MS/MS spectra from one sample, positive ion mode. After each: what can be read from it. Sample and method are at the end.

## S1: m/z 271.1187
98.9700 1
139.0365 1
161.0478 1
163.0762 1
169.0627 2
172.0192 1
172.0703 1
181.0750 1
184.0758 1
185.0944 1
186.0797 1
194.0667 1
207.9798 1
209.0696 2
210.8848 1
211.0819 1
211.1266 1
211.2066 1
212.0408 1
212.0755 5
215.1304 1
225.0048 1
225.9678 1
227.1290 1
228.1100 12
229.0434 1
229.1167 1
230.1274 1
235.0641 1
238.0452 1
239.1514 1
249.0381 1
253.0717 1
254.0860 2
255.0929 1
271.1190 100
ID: C14H15N4O2+; most likely C14H14N4O2 as [M+H]+. No structure assigned. Estimated probability 0.83. Elutes at 128 s.
Structure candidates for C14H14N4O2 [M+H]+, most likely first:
NC(=O)N1CCCc2cc(-c3cncc(O)c3)cnc21, p=0.31
none of these, p=0.69
Peak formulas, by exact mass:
271.1190 = C14H15N4O2+ (precursor)
228.1100 = C13H14N3O+ (loss of HNCO)
227.1290 = C13H15N4+ (loss of CO2)
215.1304 = C12H15N4+ (loss of C2O2)
209.0696 = C13H9N2O+ (loss of CH6N2O)
184.0758 = C12H10NO+ (loss of C2H5N3O)
181.0750 = C12H9N2+ (loss of C2H6N2O2)
163.0762 = C10H11O2+

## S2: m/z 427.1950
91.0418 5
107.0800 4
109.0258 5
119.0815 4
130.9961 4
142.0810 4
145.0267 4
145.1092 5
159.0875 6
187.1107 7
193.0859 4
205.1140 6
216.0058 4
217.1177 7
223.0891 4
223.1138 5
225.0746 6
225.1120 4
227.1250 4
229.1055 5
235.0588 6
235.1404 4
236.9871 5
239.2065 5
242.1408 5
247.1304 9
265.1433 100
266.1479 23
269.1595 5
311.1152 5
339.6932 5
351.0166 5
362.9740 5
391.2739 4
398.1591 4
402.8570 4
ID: Best ion formula, uncertain: C21H31O9+. This scan alone may not settle the call. Estimated probability 0.81. Elutes at 130 s.
Peak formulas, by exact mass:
269.1595 = C11H25O7+
265.1433 = C15H21O4+
247.1304 = C15H19O3+
235.0588 = C12H11O5+
229.1055 = C11H17O5+
227.1250 = C12H19O4+
225.0746 = C11H13O5+
193.0859 = C11H13O3+
187.1107 = C13H15O+
145.0267 = C9H5O2+

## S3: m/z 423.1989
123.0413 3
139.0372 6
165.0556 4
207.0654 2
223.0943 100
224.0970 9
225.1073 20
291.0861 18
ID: Best ion formula, uncertain: C20H32NaO8+. Estimated probability 0.86. Elutes at 128 s.
Peak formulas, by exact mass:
225.1073 = C10H18NaO4+

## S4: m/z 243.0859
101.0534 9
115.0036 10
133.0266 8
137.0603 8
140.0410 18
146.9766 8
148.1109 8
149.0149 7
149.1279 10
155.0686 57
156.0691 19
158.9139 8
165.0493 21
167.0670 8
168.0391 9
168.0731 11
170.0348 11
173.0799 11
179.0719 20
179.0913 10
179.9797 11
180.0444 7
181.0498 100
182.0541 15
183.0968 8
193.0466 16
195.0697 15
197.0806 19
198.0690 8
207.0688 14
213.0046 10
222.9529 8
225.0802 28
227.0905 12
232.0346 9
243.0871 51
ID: Best ion formula, uncertain: C11H15O6+. Elutes at 116 s.

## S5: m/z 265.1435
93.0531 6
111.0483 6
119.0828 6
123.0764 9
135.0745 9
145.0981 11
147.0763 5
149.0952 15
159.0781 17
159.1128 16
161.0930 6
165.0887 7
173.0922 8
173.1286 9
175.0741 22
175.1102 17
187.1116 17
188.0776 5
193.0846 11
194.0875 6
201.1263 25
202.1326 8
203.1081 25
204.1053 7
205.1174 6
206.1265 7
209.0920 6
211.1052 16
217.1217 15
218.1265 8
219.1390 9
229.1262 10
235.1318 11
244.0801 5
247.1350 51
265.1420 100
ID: Composition C15H21O4+; not identified further. Elutes at 129 s.

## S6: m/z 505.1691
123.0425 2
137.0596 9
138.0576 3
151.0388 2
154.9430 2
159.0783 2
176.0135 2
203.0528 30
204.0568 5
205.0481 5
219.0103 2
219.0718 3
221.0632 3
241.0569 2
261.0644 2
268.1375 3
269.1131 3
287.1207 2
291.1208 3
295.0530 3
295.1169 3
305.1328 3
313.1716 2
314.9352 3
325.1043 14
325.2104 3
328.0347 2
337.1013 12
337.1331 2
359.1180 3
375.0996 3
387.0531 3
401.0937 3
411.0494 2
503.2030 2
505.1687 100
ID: C23H30NaO11+; most likely C23H30O11 as [M+Na]+. No structure assigned. Estimated probability 0.78. Elutes at 133 s.
Peak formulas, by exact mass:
505.1687 = C23H30NaO11+ (precursor)
375.0996 = C17H20NaO8+
337.1013 = C18H18NaO5+
325.1043 = C17H18NaO5+
305.1328 = C15H22NaO5+
269.1131 = C15H18NaO3+
151.0388 = C8H7O3+
137.0596 = C8H9O2+

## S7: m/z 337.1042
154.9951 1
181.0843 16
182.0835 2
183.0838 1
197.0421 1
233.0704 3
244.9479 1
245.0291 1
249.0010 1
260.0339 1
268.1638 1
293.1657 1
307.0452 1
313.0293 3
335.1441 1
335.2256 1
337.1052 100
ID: [M+Na]+ of C18H18O5, probably Diethylene glycol dibenzoate, O=C(OCCOCCOC(=O)c1ccccc1)c1ccccc1. Another ion of the same compound would help confirm this. Estimated probability 0.78. Elutes at 107 s.

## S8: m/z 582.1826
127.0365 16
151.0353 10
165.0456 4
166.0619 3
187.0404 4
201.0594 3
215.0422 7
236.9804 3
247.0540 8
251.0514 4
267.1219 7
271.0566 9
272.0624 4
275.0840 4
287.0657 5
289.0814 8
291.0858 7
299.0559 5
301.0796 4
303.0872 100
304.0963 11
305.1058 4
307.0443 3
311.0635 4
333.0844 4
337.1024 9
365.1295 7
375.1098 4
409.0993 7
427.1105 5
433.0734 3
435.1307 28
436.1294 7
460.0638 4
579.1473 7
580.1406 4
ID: Best ion formula, uncertain: C26H32NO14+. Estimated probability 0.86. Elutes at 124 s.
Peak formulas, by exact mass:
337.1024 = C20H17O5+
304.0963 = C19H14NO3+
291.0858 = C15H15O6+
271.0566 = C15H11O5+
267.1219 = C14H19O5+

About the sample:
Sample origin: Homo sapiens
Instrument: maXis
Clinical group: healthy
Material: skin
Project: DrugMetabolism
